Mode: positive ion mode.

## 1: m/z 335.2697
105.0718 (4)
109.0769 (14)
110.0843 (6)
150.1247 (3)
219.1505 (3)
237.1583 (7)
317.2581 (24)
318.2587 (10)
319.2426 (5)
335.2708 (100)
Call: Fragments with one fitting formula: 109.0769 C6H9N2+. Formula: undetermined. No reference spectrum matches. Observed at 340 s.

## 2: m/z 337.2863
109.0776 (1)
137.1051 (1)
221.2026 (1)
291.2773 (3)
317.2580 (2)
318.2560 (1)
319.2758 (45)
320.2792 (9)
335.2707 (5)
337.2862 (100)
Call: Mass differences fit H2O to 319.2758. Ranked ion formulas (unconfirmed): C20H37N2O2+ 0.91. The first would be C20H36N2O2 as [M+H]+. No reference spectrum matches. Observed at 351 s.

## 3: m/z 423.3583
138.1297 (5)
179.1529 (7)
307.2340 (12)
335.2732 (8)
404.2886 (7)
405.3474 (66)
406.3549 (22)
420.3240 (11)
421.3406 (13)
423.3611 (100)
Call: Mass differences fit H2O to 405.3474. Fragments with one fitting formula: 138.1297 C9H16N+. Formula: undetermined. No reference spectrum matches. Observed at 354 s.

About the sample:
Source given for the study: food metagenome
Acquired on: maXis
Preparation in this study: Standard ethanol extraction; C18 reversed-phase UHPLC on a Bruker maXis Impact, positive-mode LC-MS/MS.
This injection: extract: ethanol; method: C18 RP-UHPLC, positive mode, maXis Impact; material: Truffle & Salt
Data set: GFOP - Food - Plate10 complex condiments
